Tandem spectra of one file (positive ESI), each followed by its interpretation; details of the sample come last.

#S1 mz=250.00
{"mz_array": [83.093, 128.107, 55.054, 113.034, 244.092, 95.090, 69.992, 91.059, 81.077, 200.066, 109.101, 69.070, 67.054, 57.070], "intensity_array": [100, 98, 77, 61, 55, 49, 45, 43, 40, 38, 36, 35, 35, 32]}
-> Likely siloxane background ion. This scan alone may not settle the call. It comes off at 969 s.

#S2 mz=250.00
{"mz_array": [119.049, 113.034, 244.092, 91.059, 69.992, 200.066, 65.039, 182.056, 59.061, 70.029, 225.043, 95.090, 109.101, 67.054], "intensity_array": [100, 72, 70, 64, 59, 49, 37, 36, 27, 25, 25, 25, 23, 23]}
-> Likely siloxane background ion. This scan alone may not settle the call. It comes off at 913 s.

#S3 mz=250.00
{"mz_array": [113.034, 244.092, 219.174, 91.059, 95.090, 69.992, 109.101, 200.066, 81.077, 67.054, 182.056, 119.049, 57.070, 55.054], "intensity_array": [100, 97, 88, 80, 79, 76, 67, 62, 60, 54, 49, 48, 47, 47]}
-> Likely siloxane background ion. This scan alone may not settle the call. It comes off at 964 s.

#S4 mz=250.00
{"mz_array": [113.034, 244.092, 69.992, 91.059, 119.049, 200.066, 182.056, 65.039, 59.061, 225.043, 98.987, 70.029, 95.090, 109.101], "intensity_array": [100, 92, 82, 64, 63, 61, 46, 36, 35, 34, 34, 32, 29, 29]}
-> Likely siloxane background ion. This scan alone may not settle the call. It comes off at 912 s.

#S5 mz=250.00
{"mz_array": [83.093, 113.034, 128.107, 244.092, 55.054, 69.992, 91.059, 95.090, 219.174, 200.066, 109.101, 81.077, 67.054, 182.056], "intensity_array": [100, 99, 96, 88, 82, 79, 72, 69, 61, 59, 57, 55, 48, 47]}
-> Likely siloxane background ion. This scan alone may not settle the call. It comes off at 966 s.

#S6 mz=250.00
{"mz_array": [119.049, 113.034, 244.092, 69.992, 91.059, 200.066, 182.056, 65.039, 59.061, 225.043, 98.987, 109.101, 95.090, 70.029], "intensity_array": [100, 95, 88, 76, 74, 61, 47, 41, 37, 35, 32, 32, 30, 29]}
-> Likely siloxane background ion. This scan alone may not settle the call. It comes off at 913 s.

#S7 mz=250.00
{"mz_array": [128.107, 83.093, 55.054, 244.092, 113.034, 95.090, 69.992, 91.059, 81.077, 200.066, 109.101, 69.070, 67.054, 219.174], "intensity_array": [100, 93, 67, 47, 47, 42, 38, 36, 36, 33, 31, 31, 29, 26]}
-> Likely siloxane background ion. This scan alone may not settle the call. It comes off at 968 s.

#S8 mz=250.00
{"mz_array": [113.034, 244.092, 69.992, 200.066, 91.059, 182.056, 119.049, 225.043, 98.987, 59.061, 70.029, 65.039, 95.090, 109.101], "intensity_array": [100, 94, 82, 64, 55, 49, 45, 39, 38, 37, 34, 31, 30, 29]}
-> Likely siloxane background ion. This scan alone may not settle the call. It comes off at 911 s.

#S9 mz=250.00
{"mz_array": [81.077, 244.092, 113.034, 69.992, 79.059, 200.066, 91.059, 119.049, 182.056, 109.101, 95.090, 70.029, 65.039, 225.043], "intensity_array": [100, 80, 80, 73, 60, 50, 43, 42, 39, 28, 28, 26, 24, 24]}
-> Likely siloxane background ion. This scan alone may not settle the call. It comes off at 916 s.

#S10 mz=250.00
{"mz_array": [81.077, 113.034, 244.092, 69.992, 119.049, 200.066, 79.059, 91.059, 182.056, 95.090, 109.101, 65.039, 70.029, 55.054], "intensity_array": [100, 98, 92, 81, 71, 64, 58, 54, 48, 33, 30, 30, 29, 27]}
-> Likely siloxane background ion. This scan alone may not settle the call. It comes off at 915 s.

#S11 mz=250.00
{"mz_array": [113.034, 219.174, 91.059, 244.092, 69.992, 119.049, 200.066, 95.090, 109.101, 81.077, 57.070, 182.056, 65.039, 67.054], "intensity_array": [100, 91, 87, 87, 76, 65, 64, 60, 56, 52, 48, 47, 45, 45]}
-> Likely siloxane background ion. This scan alone may not settle the call. It comes off at 963 s.

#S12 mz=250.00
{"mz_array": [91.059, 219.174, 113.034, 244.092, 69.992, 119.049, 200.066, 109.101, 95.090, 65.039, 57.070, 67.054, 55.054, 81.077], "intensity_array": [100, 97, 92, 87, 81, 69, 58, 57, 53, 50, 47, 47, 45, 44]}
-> Likely siloxane background ion. This scan alone may not settle the call. It comes off at 962 s.

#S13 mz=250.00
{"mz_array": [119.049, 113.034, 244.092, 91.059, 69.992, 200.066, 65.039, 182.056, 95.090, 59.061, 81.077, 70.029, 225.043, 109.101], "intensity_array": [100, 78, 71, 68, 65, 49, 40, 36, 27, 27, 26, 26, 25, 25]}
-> Likely siloxane background ion. This scan alone may not settle the call. It comes off at 914 s.

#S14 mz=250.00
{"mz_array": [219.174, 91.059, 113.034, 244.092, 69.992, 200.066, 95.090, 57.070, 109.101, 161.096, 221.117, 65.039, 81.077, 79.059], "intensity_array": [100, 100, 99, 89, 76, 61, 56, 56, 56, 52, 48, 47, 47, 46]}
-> Likely siloxane background ion. This scan alone may not settle the call. It comes off at 961 s.

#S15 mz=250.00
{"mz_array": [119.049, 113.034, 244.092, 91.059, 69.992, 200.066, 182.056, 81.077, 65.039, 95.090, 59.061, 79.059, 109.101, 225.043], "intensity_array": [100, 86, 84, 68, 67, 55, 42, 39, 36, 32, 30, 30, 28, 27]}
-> Likely siloxane background ion. This scan alone may not settle the call. It comes off at 914 s.

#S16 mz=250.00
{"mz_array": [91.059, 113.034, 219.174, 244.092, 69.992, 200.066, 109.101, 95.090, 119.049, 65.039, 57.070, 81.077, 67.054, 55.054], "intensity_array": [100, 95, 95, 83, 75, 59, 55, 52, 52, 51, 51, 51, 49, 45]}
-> Likely siloxane background ion. This scan alone may not settle the call. It comes off at 962 s.

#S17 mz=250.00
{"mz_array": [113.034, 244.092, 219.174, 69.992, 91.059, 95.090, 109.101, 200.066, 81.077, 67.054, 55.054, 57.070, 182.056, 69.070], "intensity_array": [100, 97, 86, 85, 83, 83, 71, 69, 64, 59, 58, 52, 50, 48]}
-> Likely siloxane background ion. This scan alone may not settle the call. It comes off at 965 s.

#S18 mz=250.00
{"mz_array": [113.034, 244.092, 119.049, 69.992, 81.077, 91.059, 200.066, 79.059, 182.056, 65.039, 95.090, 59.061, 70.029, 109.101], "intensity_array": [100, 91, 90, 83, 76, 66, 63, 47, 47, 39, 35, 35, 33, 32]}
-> Likely siloxane background ion. This scan alone may not settle the call. It comes off at 915 s.

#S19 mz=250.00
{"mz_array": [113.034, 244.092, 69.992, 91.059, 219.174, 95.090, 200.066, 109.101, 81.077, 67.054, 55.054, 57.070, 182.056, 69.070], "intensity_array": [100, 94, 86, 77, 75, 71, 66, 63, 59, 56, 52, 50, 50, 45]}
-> Likely siloxane background ion. This scan alone may not settle the call. It comes off at 965 s.

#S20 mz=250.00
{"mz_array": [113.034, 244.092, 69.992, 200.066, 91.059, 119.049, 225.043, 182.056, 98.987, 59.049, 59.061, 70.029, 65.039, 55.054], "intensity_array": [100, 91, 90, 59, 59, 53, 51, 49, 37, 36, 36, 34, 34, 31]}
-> Likely siloxane background ion. This scan alone may not settle the call. It comes off at 909 s.

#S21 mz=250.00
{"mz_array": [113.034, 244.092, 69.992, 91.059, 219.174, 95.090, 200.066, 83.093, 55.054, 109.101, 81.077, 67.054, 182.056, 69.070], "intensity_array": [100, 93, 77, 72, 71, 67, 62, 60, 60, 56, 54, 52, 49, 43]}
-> Likely siloxane background ion. This scan alone may not settle the call. It comes off at 966 s.

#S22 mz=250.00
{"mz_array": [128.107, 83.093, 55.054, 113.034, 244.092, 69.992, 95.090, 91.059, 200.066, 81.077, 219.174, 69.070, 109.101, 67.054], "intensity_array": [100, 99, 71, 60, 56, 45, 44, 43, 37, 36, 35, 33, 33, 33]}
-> Likely siloxane background ion. This scan alone may not settle the call. It comes off at 967 s.

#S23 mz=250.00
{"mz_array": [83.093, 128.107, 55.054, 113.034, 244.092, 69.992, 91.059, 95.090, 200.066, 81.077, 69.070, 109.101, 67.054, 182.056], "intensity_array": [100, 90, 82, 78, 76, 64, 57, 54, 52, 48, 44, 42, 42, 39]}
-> Likely siloxane background ion. This scan alone may not settle the call. It comes off at 969 s.

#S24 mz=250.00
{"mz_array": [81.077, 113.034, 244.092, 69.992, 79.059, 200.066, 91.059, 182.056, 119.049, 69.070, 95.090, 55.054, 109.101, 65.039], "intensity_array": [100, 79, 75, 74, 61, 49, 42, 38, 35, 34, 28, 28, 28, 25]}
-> Likely siloxane background ion. This scan alone may not settle the call. It comes off at 917 s.

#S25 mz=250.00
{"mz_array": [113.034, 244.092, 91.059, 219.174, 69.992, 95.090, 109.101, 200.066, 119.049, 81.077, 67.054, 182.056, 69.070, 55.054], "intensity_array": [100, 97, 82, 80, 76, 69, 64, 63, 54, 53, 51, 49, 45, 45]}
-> Likely siloxane background ion. This scan alone may not settle the call. It comes off at 963 s.

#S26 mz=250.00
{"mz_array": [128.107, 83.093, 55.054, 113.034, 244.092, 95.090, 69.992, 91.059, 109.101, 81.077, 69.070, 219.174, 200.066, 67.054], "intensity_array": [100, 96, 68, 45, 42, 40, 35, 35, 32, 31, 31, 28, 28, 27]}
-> Likely siloxane background ion. This scan alone may not settle the call. It comes off at 968 s.

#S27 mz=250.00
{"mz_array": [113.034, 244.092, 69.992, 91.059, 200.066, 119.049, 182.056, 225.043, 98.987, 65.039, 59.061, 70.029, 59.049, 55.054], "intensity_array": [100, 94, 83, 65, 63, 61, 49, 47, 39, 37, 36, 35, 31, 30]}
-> Likely siloxane background ion. This scan alone may not settle the call. It comes off at 910 s.

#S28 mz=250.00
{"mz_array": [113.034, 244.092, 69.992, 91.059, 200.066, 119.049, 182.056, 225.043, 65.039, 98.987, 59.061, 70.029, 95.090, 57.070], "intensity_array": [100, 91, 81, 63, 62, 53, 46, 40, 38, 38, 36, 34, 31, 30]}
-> Likely siloxane background ion. This scan alone may not settle the call. It comes off at 910 s.

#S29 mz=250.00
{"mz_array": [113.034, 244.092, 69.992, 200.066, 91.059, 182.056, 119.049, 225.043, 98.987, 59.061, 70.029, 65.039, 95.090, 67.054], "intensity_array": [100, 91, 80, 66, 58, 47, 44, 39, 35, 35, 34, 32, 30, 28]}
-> Likely siloxane background ion. This scan alone may not settle the call. It comes off at 911 s.

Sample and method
Acquired on: Q Exactive HF-X
Study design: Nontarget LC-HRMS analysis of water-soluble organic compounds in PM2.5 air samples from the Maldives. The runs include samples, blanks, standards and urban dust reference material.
Sample: run type: blank
Data set: MCOH LC-Orbitrap HRMS ESI+ WSOC Dataset
